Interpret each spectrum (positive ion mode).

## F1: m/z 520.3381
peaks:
  166.0610: 14
  184.0727: 999  # C5H15NO4P+
  185.0779: 47
  337.2737: 12
  517.3139: 11
  520.3373: 486  # C26H51NO7P+ (precursor)
ID: Probably LPC 18:2, C26H50NO7P, as [M+H]+. Estimated probability 0.84. It comes off at 335 s.

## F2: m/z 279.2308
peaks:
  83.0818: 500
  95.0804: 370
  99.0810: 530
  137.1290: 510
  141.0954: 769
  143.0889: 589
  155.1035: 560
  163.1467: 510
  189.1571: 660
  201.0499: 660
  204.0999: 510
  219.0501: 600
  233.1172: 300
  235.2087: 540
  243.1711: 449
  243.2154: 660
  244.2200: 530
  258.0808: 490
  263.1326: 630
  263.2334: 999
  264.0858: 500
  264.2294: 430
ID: Ion formula probably C18H31O2+. Much of the strong signal is not assigned to this ion. It comes off at 335 s.

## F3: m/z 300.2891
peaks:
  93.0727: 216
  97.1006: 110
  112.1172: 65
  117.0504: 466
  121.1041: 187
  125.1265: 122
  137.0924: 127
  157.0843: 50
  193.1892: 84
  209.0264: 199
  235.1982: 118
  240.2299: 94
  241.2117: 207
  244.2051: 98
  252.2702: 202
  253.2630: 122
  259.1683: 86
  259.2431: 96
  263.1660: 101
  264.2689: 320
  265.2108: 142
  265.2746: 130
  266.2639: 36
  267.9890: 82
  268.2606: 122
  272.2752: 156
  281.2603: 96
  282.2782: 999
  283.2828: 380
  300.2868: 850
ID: Likely formula C18H37NO2 ([M+H]+, ion C18H38NO2+). It comes off at 334 s.

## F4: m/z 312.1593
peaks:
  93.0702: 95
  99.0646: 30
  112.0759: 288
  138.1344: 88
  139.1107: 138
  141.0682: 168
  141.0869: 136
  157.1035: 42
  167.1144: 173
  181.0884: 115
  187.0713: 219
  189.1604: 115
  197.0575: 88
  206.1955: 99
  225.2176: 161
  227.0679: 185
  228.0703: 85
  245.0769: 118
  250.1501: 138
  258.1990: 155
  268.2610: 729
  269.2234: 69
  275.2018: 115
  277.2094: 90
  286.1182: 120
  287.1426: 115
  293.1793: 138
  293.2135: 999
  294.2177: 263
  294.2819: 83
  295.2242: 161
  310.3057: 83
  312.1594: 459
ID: Ion formula probably C19H22NO3+. A better scan would help confirm this. Much of the strong signal is not assigned to this ion. It comes off at 333 s.

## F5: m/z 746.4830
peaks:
  95.0818: 143
  98.0988: 141
  118.0814: 141
  127.1150: 103
  142.1212: 999  # C8H16NO+
  144.1231: 139
  201.1230: 112
  231.1397: 103
  253.0603: 127
  261.1449: 107
  279.1131: 114
  284.2338: 101
  287.1584: 166
  337.1007: 108
  343.1905: 145  # C21H27O4+
  345.2095: 110
  382.2572: 97  # C21H36NO5+
  385.1566: 777  # C29H21O+
  386.1702: 133
  387.2992: 133
  389.2718: 110
  401.1503: 99  # C29H21O2+
  401.2841: 131  # C29H37O+
  403.3107: 103
  407.2013: 181  # C29H27O2+
  408.2918: 156
  417.2224: 99
  510.3223: 105
  521.0246: 99
  587.4150: 103  # C32H59O9+
  609.3433: 105
  618.2659: 101
  647.3855: 131
  682.4612: 124  # C41H64NO7+ (loss of CH2O2 + H2O)
  744.4039: 146
  746.4874: 620  # C42H68NO10+ (precursor)
ID: Ion formula probably C42H68NO10+. Estimated probability 0.55. It comes off at 333 s.
Possible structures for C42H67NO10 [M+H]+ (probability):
Spinosyn D, CCC1CCCC(OC2CCC(N(C)C)C(C)O2)C(C)C(=O)C2=CC3C(C=C(C)C4CC(OC5OC(C)C(OC)C(OC)C5OC)CC43)C2CC(=O)O1 (0.30)
CCOC1C(OC)C(C)OC(OC2CC3C=CC4C5CC(=O)OC(CC)CCCC(OC6CCC(N(C)C)C(C)O6)C(C)C(=O)C5=CC4C3C2)C1OC (0.03)
none of these (0.67)

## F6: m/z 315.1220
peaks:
  93.0664: 98
  95.0842: 97  # C7H11+
  105.0385: 58
  114.0803: 72
  143.1162: 27
  149.0595: 999  # C9H9O2+
  150.0416: 57
  150.0666: 62
  167.1446: 65
  171.1073: 71
  182.1666: 28
  185.1552: 66
  189.1132: 88
  206.2016: 52
  227.0703: 36
  227.1169: 31
  228.0647: 58
  268.0936: 58
  268.2728: 196
  269.1375: 59
  269.2719: 91
  270.2645: 60
  275.1227: 46
  280.2374: 100
  281.2494: 47
  295.2216: 31
  295.2867: 50
  296.2249: 49
  296.2693: 33
  297.1975: 54
  298.2914: 38
  299.0687: 99
  299.2615: 91
  313.2351: 94
  313.3188: 193
ID: Likely formula C18H18O5 ([M+H]+, ion C18H19O5+). Estimated probability 0.75. It comes off at 331 s.

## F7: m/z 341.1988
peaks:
  89.0588: 102  # C4H9O2+
  105.0323: 40  # C7H5O+
  106.0487: 301
  107.0705: 999  # C4H11O3+
  107.1130: 20
  108.9348: 24
  113.1291: 46
  135.1143: 76
  163.0733: 72
  171.1105: 53
  174.9965: 38
  187.0278: 101  # C4H11O6S+
  188.0288: 83
  189.1320: 35
  198.0438: 49
  202.1047: 39
  204.0537: 24
  219.2039: 11
  237.0742: 45
  240.2339: 92
  249.2125: 43
  255.2254: 41
  261.2420: 217  # C15H33O3+ (loss of SO3)
  262.2501: 30
  280.1894: 25
  307.1871: 38
  315.2302: 39
  323.2169: 55
  324.2581: 73
  325.1946: 41
  326.2648: 15
  339.1128: 59
  339.1774: 52
  339.2127: 119
  339.2626: 69
  339.2983: 31
ID: [M+H]+ of C15H32O6S; a weak lead is 2-(2-undecoxyethoxy)ethyl hydrogen sulfate, CCCCCCCCCCCOCCOCCOS(=O)(=O)O or something close to it. A better scan would help confirm this. Estimated probability 0.53. It comes off at 335 s.
Possible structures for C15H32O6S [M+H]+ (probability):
2-(2-undecoxyethoxy)ethyl hydrogen sulfate, CCCCCCCCCCCOCCOCCOS(=O)(=O)O (0.53)
none of these (0.47)

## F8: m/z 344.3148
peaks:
  85.1018: 60  # C6H13+
  107.0673: 47
  116.0726: 35
  119.0835: 37
  123.1180: 47
  151.1098: 41
  163.0769: 141
  173.0855: 47
  189.1109: 61
  197.1474: 52
  209.1892: 41
  216.1088: 34
  225.2119: 127
  233.1044: 46
  240.2314: 101  # C15H30NO+
  241.2359: 99
  242.2558: 36
  249.2573: 42  # C18H33+ (loss of C2H9NO3)
  262.2487: 36
  263.2705: 58
  265.2444: 49
  266.3090: 52
  277.2102: 33
  277.2745: 35
  278.2891: 58
  288.2682: 66
  291.2614: 44
  308.2929: 999  # C20H38NO+ (loss of 2 H2O)
  309.2970: 84
  325.2378: 40
  326.3049: 297  # C20H40NO2+ (loss of H2O)
  327.2511: 33
  327.3035: 77
  342.2731: 66
  342.3737: 42
  344.3159: 376  # C20H42NO3+ (precursor)
ID: Likely formula C20H41NO3 ([M+H]+, ion C20H42NO3+). Estimated probability 0.84. It comes off at 331 s.

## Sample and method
Source: Homo sapiens
Instrument: maXis
Preparation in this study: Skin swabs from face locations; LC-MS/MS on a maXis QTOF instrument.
Treatment: no cleanser (washout, water only)
Material: facial skin swab
Time: end of washout, week 4
Project: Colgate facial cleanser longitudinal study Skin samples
Keywords: Facial cleanser, skin, temporal
